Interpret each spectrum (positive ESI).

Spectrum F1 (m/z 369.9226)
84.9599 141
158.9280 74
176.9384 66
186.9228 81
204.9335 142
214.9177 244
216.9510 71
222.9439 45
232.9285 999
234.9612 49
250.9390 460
Reads as inorganic or metal-containing ion. Observed at 17 s.

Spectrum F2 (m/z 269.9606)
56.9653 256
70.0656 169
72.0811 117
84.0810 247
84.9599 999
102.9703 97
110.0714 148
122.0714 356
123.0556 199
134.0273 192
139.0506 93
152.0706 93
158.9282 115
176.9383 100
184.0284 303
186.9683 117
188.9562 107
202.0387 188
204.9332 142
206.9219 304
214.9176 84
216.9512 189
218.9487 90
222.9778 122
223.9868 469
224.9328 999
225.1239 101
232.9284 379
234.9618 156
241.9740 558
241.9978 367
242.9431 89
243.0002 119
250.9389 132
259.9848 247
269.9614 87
Unknown. Observed at 17 s.

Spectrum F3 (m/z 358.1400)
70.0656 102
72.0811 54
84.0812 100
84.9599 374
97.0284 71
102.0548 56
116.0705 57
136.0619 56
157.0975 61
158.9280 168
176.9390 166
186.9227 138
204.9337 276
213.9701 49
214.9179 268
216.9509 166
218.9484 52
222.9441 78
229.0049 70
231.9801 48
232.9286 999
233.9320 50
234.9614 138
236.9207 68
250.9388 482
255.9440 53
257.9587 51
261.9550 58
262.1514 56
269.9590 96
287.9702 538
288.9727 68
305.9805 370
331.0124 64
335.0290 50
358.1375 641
Small ions: 116.0705 C5H10NO2+, 102.0548 C4H8NO2+, 84.0812 C5H10N+, 72.0811 C4H10N+, 70.0656 C4H8N+. Observed at 17 s.

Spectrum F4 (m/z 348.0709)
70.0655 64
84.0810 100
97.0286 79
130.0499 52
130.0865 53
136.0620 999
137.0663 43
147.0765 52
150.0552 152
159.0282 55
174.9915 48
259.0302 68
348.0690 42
Tentatively adenosine 5'-monophosphate, Nc1ncnc2c1ncn2C1OC(COP(=O)(O)O)C(O)C1O (C10H14N5O7P, [M+H]+). Observed at 21 s.
Ranked candidates for C10H14N5O7P [M+H]+: adenosine 5'-monophosphate, Nc1ncnc2c1ncn2C1OC(COP(=O)(O)O)C(O)C1O 0.62; 3'-AMP, Nc1ncnc2c1ncn2C1OC(CO)C(OP(=O)(O)O)C1O 0.10; 2'-Adenylic acid, Nc1ncnc2c1ncn2C1OC(CO)C(O)C1OP(=O)(O)O 0.10; something else 0.18
Fragment ions: 70.0655 C4H8N+; 84.0810 C5H10N+; 97.0286 C5H5O2+; 130.0499 C5H8NO3+; 130.0865 C6H12NO2+; 136.0620 C5H6N5+; 147.0765 C5H11N2O3+; 174.9915 C4H4N2O4P+; 348.0690 C10H15N5O7P+ precursor

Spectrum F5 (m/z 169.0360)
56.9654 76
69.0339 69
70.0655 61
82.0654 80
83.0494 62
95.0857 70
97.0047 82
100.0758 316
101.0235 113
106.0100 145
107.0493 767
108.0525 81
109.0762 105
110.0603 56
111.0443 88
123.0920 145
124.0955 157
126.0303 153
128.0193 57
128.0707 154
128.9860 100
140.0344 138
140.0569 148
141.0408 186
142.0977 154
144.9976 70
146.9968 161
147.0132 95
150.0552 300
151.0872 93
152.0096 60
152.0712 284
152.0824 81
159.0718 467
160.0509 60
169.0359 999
Ion formula probably C5H5N4O3+. Observed at 22 s.

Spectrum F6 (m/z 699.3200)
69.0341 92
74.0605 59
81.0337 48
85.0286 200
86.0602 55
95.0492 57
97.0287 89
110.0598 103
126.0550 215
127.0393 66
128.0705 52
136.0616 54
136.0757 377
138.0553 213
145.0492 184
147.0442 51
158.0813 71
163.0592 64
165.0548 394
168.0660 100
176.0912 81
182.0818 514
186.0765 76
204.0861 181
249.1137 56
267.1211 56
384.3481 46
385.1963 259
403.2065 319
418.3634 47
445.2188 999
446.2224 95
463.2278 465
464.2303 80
Small ions: 86.0602 C4H8NO+, 85.0286 C4H5O2+, 74.0605 C3H8NO+, 69.0341 C4H5O+. Observed at 22 s.

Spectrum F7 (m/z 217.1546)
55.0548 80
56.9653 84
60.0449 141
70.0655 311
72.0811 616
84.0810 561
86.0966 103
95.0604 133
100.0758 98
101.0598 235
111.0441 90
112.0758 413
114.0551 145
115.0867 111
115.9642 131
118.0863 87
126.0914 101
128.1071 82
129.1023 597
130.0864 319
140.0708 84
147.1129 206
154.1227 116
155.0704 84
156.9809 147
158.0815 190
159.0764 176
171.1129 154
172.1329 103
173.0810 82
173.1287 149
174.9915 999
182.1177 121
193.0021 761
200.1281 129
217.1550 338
Ion formula probably C10H21N2O3+. Likely class: Carboxylic acids and derivatives. Observed at 24 s.
Ranked candidates for C10H20N2O3 [M+H]+: C4:0 N-Acyl Lysine, CCCC(=O)NCCCCC(N)C(=O)O 0.14; something else 0.86
Fragment ions: 55.0548 C4H7+; 60.0449 C2H6NO+; 70.0655 C4H8N+; 72.0811 C4H10N+; 84.0810 C5H10N+; 86.0966 C5H12N+; 95.0604 C5H7N2+; 100.0758 C5H10NO+; 101.0598 C5H9O2+; 111.0441 C6H7O2+; 112.0758 C6H10NO+; 114.0551 C5H8NO2+; 115.0867 C5H11N2O+; 118.0863 C5H12NO2+; 126.0914 C7H12NO+; 128.1071 C7H14NO+; 129.1023 C6H13N2O+; 130.0864 C6H12NO2+; 140.0708 C7H10NO2+; 147.1129 C6H15N2O2+; 154.1227 C9H16NO+; 158.0815 C7H12NO3+; 159.0764 C6H11N2O3+; 171.1129 C8H15N2O2+; 172.1329 C9H18NO2+; 173.1287 C8H17N2O2+; 182.1177 C10H16NO2+; 200.1281 C10H18NO3+; 217.1550 C10H21N2O3+ precursor

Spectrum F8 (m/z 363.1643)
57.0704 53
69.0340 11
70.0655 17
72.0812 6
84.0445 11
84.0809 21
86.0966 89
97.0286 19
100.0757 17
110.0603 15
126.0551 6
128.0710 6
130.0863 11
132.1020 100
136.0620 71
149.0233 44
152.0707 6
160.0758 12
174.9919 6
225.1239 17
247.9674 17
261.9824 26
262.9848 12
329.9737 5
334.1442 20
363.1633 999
Small ions: 86.0966 C5H12N+, 84.0809 C5H10N+, 84.0445 C4H6NO+, 72.0812 C4H10N+, 70.0655 C4H8N+, 69.0340 C4H5O+, 57.0704 C4H9+. Often a marker: 86.0966 (leucine or isoleucine immonium), 84.0809 (lysine or pipecolate immonium), 70.0655 (proline immonium); isomers are possible. Observed at 26 s.

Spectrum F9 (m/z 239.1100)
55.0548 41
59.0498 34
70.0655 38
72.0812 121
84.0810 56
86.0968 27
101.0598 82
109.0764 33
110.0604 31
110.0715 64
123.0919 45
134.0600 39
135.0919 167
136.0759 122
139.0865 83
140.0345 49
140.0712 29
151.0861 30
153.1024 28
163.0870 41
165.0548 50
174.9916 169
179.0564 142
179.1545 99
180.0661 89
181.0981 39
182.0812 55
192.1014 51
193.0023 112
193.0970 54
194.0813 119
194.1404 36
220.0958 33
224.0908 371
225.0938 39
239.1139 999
Small ions: 109.0764 C6H9N2+, 86.0968 C5H12N+, 84.0810 C5H10N+, 72.0812 C4H10N+, 70.0655 C4H8N+, 59.0498 C3H7O+, 55.0548 C4H7+. Often a marker: 84.0810 (lysine or pipecolate immonium); isomers are possible. Observed at 27 s.

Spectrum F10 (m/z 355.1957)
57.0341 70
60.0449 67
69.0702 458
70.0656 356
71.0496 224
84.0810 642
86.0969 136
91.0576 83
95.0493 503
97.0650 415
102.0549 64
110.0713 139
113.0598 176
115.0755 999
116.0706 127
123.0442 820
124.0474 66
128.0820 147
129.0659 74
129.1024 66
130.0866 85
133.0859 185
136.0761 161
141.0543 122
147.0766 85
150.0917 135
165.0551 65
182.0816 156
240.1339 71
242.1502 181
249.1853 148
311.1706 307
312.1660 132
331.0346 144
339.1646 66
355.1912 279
Small ions: 116.0706 C5H10NO2+, 102.0549 C4H8NO2+, 86.0969 C5H12N+, 84.0810 C5H10N+, 70.0656 C4H8N+, 69.0702 C5H9+, 60.0449 C2H6NO+, 57.0341 C3H5O+. Often a marker: 84.0810 (lysine or pipecolate immonium), 70.0656 (proline immonium); isomers are possible. Observed at 30 s.

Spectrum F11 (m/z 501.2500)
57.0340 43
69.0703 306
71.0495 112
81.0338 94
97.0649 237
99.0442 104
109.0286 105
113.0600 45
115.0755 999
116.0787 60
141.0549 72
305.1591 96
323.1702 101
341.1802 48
Ranked ion formulas (unconfirmed): C28H37O8+ (score 0.26, explains 90%). Small ions: 69.0703 C5H9+. Observed at 31 s.

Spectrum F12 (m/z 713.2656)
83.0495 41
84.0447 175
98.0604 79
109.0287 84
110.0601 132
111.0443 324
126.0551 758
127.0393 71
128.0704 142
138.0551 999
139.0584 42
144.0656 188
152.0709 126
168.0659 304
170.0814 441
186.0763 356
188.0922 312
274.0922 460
Ion formula probably C28H45N2O19+. Likely class: Organooxygen compounds. Observed at 37 s.
Fragment ions: 83.0495 C5H7O+; 84.0447 C4H6NO+; 98.0604 C5H8NO+; 109.0287 C6H5O2+; 110.0601 C6H8NO+; 111.0443 C6H7O2+; 126.0551 C6H8NO2+; 127.0393 C6H7O3+; 128.0704 C6H10NO2+; 138.0551 C7H8NO2+; 144.0656 C6H10NO3+; 152.0709 C8H10NO2+; 168.0659 C8H10NO3+; 170.0814 C8H12NO3+; 186.0763 C8H12NO4+; 188.0922 C8H14NO4+; 274.0922 C11H16NO7+

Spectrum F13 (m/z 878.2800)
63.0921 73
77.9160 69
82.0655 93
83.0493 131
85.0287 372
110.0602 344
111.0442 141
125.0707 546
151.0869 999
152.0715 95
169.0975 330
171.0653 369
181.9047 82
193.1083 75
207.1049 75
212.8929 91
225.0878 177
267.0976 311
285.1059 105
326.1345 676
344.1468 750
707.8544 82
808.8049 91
Small ions: 152.0715 C8H10NO2+, 85.0287 C4H5O2+, 82.0655 C5H8N+. Observed at 41 s.

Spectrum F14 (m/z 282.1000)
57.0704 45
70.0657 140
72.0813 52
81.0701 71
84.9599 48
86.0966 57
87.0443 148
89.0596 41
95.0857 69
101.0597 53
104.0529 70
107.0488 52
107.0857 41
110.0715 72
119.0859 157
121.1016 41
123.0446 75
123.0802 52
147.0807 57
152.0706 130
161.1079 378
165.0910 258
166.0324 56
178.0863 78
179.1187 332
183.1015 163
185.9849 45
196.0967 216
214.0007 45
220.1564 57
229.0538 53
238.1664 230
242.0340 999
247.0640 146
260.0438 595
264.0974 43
Precursor loses H2O + NH3 to 247.0640. Small ions: 123.0446 C7H7O2+, 119.0859 C9H11+, 95.0857 C7H11+, 87.0443 C4H7O2+, 86.0966 C5H12N+, 81.0701 C6H9+, 72.0813 C4H10N+, 70.0657 C4H8N+. Observed at 45 s.

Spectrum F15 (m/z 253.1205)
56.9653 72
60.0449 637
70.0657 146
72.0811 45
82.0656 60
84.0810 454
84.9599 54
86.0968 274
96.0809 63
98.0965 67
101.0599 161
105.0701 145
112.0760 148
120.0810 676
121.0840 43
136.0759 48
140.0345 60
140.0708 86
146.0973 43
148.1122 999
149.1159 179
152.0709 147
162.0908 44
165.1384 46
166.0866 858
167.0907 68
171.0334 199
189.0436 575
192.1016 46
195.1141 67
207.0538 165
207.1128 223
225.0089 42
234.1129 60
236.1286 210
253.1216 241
[M+H]+ of C12H16N2O4; a weak lead is Ser-phe, NC(CO)C(=O)NC(Cc1ccccc1)C(=O)O or something close to it. Likely class: Carboxylic acids and derivatives. Observed at 49 s.
Ranked candidates for C12H16N2O4 [M+H]+: Ser-phe, NC(CO)C(=O)NC(Cc1ccccc1)C(=O)O 0.57; something else 0.43
Fragment ions: 60.0449 C2H6NO+; 70.0657 C4H8N+; 72.0811 C4H10N+; 82.0656 C5H8N+; 84.0810 C5H10N+; 86.0968 C5H12N+; 96.0809 C6H10N+; 98.0965 C6H12N+; 101.0599 C5H9O2+; 105.0701 C8H9+; 112.0760 C6H10NO+; 120.0810 C8H10N+; 136.0759 C8H10NO+; 140.0345 C6H6NO3+; 140.0708 C7H10NO2+; 146.0973 C10H12N+; 148.1122 C10H14N+; 152.0709 C8H10NO2+; 162.0908 C10H12NO+; 165.1384 C10H17N2+; 166.0866 C9H12NO2+; 189.0436 C10H7NO3+•; 192.1016 C11H14NO2+; 195.1141 C10H15N2O2+; 207.0538 C10H9NO4+•; 207.1128 C11H15N2O2+

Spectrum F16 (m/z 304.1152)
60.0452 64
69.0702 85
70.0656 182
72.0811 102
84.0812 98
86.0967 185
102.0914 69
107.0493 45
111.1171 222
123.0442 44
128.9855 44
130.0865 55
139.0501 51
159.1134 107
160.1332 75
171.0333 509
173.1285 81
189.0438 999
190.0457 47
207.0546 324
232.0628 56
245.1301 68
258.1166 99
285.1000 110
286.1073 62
Small ions: 139.0501 C6H7N2O2+, 111.1171 C8H15+, 86.0967 C5H12N+, 84.0812 C5H10N+, 72.0811 C4H10N+, 70.0656 C4H8N+, 69.0702 C5H9+, 60.0452 C2H6NO+. Often a marker: 86.0967 (leucine or isoleucine immonium), 70.0656 (proline immonium); isomers are possible. Observed at 49 s.

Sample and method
Source: Rattus norvegicus
MS platform: Q Exactive
Preparation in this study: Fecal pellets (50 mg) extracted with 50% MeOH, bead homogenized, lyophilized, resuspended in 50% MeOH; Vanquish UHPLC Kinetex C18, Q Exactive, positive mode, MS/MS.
Material: feces
Title: ONR RatStudy
